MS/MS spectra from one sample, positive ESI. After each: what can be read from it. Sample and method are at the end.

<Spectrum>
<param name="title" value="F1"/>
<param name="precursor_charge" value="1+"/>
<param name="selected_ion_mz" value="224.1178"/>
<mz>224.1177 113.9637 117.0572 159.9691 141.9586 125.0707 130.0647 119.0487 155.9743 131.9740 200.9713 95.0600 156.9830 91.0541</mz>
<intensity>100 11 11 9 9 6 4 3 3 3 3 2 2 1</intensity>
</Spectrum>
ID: Tentative composition C14H14N3+. This spectrum alone may not be enough to confirm it. Retention 3.5 min.

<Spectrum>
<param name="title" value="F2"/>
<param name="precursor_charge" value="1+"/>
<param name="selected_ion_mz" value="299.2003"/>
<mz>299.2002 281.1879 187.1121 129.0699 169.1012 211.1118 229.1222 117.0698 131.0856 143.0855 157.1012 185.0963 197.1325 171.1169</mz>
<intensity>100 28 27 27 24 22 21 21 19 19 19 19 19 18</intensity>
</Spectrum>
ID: The ion is C20H27O2+. Retention 3.7 min.
Peak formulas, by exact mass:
  m/z 117.0698 C9H9+
  m/z 129.0699 C10H9+
  m/z 131.0856 C10H11+
  m/z 143.0855 C11H11+
  m/z 157.1012 C12H13+
  m/z 169.1012 C13H13+
  m/z 171.1169 C13H15+
  m/z 185.0963 C13H13O+
  m/z 187.1121 C13H15O+
  m/z 197.1325 C15H17+
  m/z 211.1118 C15H15O+
  m/z 229.1222 C15H17O2+
  m/z 299.2002 C20H27O2+ (precursor)

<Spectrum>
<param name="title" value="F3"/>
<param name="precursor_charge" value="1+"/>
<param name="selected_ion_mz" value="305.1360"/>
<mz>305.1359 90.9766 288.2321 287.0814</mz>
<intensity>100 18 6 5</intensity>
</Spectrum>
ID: Tentative composition C15H22NaO5+. This ion alone may not settle the call. Retention 3.9 min.

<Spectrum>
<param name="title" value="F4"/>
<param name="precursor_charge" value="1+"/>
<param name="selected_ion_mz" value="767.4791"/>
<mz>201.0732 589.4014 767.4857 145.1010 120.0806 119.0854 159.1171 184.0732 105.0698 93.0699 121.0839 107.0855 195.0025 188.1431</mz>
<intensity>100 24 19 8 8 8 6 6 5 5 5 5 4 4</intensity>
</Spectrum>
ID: By mass alone: 159.1171 C12H15+, 145.1010 C11H13+, 120.0806 C8H10N+, 119.0854 C9H11+, 105.0698 C8H9+. Retention 7.5 min.

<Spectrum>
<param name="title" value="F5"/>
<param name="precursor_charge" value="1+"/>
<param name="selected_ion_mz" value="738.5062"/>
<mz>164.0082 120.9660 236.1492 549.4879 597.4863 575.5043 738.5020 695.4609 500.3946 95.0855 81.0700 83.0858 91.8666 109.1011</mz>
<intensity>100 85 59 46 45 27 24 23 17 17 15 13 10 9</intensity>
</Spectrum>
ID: Likely the lipid PE 34:2 (C39H74NO8P, [M+Na]+). This ion alone may not settle the call. Retention 9.1 min.
Peak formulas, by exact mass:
  m/z 81.0700 C6H9+
  m/z 83.0858 C6H11+
  m/z 95.0855 C7H11+
  m/z 109.1011 C8H13+
  m/z 164.0082 C2H8NNaO4P+
  m/z 236.1492 C10H22NO5+
  m/z 549.4879 C35H65O4+
  m/z 575.5043 C37H67O4+
  m/z 695.4609 C37H69NaO8P+
  m/z 738.5020 C39H74NNaO8P+ (precursor)

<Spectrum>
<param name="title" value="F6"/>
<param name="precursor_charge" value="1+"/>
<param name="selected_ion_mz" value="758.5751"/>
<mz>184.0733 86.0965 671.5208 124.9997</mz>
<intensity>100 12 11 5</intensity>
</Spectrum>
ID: Ranked ion formulas (unconfirmed): C40H81NNaO10+ 0.36. By mass alone: 86.0965 C5H12N+. Retention 9.1 min.

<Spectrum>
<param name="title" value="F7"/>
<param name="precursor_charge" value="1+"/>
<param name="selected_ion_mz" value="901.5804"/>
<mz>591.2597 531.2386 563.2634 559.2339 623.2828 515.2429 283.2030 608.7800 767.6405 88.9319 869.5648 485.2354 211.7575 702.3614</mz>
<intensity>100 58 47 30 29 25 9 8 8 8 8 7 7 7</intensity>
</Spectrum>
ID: Likely formula C56H76N4O6 ([M+H]+, ion C56H77N4O6+). Retention 11.3 min.
Peak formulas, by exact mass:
  m/z 531.2386 C33H31N4O3+
  m/z 559.2339 C34H31N4O4+
  m/z 563.2634 C34H35N4O4+
  m/z 591.2597 C35H35N4O5+

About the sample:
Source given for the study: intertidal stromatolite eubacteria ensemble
Mass spectrometer: Q Exactive
Preparation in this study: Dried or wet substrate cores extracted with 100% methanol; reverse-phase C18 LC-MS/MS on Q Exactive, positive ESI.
Core depth: middle
Time: day 2
Extract: methanol (100%)
Setting: Middle of pool
Method: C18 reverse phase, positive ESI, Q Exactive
Material: stromatolite substrate core
Study: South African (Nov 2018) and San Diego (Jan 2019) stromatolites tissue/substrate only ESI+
